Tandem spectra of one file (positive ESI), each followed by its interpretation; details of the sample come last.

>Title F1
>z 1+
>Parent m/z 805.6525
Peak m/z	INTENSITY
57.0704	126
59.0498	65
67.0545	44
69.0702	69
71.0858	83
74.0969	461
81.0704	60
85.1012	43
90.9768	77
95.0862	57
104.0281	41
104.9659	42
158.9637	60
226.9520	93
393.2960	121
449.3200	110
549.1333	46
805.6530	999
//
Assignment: Low-mass fragments fit 95.0862 C7H11+, 85.1012 C6H13+, 81.0704 C6H9+, 74.0969 C4H12N+, 71.0858 C5H11+, 69.0702 C5H9+, 67.0545 C5H7+, 57.0704 C4H9+. Eluted at 13.5 min.

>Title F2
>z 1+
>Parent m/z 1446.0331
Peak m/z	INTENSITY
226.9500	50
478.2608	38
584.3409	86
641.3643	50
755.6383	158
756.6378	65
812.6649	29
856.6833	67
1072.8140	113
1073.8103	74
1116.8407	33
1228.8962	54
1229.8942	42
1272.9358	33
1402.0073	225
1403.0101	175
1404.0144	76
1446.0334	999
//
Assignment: Not annotated. Eluted at 13.5 min.

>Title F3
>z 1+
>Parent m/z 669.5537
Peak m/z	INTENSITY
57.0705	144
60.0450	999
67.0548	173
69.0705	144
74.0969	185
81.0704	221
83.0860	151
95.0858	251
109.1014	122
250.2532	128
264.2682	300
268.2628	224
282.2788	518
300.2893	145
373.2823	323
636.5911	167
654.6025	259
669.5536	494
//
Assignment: Low-mass fragments fit 109.1014 C8H13+, 95.0858 C7H11+, 83.0860 C6H11+, 81.0704 C6H9+, 74.0969 C4H12N+, 69.0705 C5H9+, 67.0548 C5H7+, 60.0450 C2H6NO+, 57.0705 C4H9+. Eluted at 12.9 min.

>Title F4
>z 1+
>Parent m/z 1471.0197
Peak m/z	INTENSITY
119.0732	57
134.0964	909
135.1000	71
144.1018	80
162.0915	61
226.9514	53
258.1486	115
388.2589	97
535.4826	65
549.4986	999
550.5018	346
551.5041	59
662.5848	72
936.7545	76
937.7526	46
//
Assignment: Low-mass fragments fit 162.0915 C10H12NO+, 134.0964 C9H12N+. Eluted at 13.5 min.

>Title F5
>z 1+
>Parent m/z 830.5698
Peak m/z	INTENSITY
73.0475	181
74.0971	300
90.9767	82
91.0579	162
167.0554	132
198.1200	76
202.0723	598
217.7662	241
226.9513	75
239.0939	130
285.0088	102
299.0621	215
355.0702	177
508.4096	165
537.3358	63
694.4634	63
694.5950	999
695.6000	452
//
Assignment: Low-mass fragments fit 74.0971 C4H12N+. Eluted at 13.0 min.

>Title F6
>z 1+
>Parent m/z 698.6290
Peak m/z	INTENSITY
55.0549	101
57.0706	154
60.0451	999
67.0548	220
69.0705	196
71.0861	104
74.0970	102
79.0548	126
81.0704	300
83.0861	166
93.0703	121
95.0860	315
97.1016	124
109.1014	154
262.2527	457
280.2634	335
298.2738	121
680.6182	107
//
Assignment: A weak lead: Cer 42:1;O5, C42H83NO6, [M+H]+. Eluted at 13.4 min.
Peaks:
- 55.0549 C4H7+
- 57.0706 C4H9+
- 60.0451 C2H6NO+
- 67.0548 C5H7+
- 69.0705 C5H9+
- 71.0861 C5H11+
- 74.0970 C4H12N+
- 79.0548 C6H7+
- 81.0704 C6H9+
- 83.0861 C6H11+
- 93.0703 C7H9+
- 95.0860 C7H11+
- 97.1016 C7H13+
- 109.1014 C8H13+

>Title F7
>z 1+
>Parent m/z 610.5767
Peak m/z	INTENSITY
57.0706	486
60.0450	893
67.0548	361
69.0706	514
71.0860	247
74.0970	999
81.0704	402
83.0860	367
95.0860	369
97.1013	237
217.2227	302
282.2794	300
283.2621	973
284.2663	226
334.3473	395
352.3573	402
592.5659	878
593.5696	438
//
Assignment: Likely the lipid Cer 38:1;O3 (C38H75NO4, [M+H]+). Eluted at 13.0 min.
Peaks:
- 57.0706 C4H9+
- 60.0450 C2H6NO+
- 67.0548 C5H7+
- 69.0706 C5H9+
- 71.0860 C5H11+
- 74.0970 C4H12N+
- 81.0704 C6H9+
- 83.0860 C6H11+
- 95.0860 C7H11+
- 97.1013 C7H13+
- 282.2794 C18H36NO+
- 334.3473 C23H44N+

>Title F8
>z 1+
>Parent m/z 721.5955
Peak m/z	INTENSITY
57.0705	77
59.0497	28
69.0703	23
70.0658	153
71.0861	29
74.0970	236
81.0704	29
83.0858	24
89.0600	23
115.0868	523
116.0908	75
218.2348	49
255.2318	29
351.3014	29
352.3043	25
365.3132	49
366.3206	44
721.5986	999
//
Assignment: Low-mass fragments fit 115.0868 C5H11N2O+, 81.0704 C6H9+, 74.0970 C4H12N+, 71.0861 C5H11+, 70.0658 C4H8N+, 59.0497 C3H7O+, 57.0705 C4H9+. Possible markers: 70.0658 (proline immonium). Eluted at 12.9 min.

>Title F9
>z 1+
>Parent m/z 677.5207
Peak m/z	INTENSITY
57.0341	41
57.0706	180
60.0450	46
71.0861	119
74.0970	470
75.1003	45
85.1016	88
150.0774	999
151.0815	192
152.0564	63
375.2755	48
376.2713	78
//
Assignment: Low-mass fragments fit 85.1016 C6H13+, 74.0970 C4H12N+, 71.0861 C5H11+. Eluted at 13.0 min.

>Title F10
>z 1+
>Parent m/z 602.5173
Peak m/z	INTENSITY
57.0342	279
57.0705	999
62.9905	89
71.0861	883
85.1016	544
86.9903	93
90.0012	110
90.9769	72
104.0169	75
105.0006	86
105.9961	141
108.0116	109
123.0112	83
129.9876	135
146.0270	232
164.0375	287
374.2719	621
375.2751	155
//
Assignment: Low-mass fragments fit 85.1016 C6H13+, 71.0861 C5H11+, 57.0705 C4H9+, 57.0342 C3H5O+. Eluted at 13.0 min.

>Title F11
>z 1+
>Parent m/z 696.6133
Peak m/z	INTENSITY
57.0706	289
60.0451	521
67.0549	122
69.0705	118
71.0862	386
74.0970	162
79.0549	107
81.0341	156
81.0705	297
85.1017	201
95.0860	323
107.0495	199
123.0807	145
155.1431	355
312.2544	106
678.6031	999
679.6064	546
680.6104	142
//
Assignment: Tentative composition C42H82NO6+. Eluted at 13.1 min.
Peaks:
- 57.0706 C4H9+
- 60.0451 C2H6NO+
- 67.0549 C5H7+
- 69.0705 C5H9+
- 71.0862 C5H11+
- 74.0970 C4H12N+
- 79.0549 C6H7+
- 81.0341 C5H5O+
- 81.0705 C6H9+
- 85.1017 C6H13+
- 95.0860 C7H11+
- 107.0495 C7H7O+
- 123.0807 C8H11O+
- 155.1431 C10H19O+
- 312.2544 C18H34NO3+

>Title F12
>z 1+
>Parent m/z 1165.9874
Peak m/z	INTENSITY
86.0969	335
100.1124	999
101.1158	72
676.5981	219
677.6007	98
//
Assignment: Low-mass fragments fit 100.1124 C6H14N+, 86.0969 C5H12N+. Possible markers: 86.0969 (leucine or isoleucine immonium). Eluted at 12.9 min.

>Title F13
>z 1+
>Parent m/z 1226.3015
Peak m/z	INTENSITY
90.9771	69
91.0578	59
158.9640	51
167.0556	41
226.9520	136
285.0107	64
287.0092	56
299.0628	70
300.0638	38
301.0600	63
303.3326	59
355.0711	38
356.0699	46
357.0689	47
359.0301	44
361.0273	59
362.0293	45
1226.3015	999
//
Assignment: Not annotated. Eluted at 12.7 min.

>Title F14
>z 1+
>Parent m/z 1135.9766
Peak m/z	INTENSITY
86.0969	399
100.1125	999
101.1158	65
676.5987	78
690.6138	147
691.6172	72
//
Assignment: Low-mass fragments fit 100.1125 C6H14N+, 86.0969 C5H12N+. Possible markers: 86.0969 (leucine or isoleucine immonium). Eluted at 13.1 min.

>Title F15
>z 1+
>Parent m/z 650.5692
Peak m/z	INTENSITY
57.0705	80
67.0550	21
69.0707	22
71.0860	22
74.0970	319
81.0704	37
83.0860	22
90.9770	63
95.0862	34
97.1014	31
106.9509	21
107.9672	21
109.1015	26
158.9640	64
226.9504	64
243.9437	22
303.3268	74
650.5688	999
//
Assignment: Likely the lipid Cer 38:0;O4 (C38H77NO5, [M+Na]+). Another ion of the same compound would help confirm this. Eluted at 12.7 min.
Peaks:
- 57.0705 C4H9+
- 67.0550 C5H7+
- 69.0707 C5H9+
- 71.0860 C5H11+
- 74.0970 C4H12N+
- 81.0704 C6H9+
- 83.0860 C6H11+
- 95.0862 C7H11+
- 97.1014 C7H13+
- 109.1015 C8H13+
- 650.5688 precursor

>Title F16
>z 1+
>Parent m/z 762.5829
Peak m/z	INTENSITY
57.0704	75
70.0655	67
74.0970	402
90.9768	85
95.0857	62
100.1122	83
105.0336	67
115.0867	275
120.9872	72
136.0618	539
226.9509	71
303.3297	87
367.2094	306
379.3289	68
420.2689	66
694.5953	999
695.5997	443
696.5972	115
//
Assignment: Low-mass fragments fit 136.0618 C5H6N5+, 115.0867 C5H11N2O+, 105.0336 C7H5O+, 100.1122 C6H14N+, 95.0857 C7H11+, 74.0970 C4H12N+, 70.0655 C4H8N+, 57.0704 C4H9+. Possible markers: 136.0618 (protonated adenine). Eluted at 13.2 min.

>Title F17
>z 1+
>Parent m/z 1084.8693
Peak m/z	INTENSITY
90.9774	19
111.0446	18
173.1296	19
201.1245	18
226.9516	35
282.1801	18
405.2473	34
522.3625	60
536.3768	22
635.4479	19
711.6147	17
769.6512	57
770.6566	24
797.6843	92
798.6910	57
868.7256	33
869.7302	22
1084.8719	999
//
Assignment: Low-mass fragments fit 111.0446 C6H7O2+. Eluted at 13.1 min.

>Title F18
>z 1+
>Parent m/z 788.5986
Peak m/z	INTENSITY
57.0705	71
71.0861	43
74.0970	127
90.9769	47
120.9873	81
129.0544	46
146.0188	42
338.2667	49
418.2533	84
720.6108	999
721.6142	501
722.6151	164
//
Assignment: Low-mass fragments fit 74.0970 C4H12N+, 57.0705 C4H9+. Eluted at 13.4 min.

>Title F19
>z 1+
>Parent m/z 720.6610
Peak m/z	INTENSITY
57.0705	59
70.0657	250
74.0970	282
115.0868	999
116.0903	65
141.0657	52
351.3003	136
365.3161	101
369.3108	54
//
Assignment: Low-mass fragments fit 115.0868 C5H11N2O+, 74.0970 C4H12N+, 70.0657 C4H8N+, 57.0705 C4H9+. Possible markers: 70.0657 (proline immonium). Eluted at 12.9 min.

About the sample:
Source given for the study: environmental samples
Acquired on: Q Exactive HF
Preparation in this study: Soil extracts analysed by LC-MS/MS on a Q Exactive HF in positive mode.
Material: forest soil
Method: positive mode LC-MS/MS, Q Exactive HF
Setting: forest
Study: Tuebingen Forest Soil Meta-Metabolome
Tags: Soil, Meta-Metabolome
MassIVE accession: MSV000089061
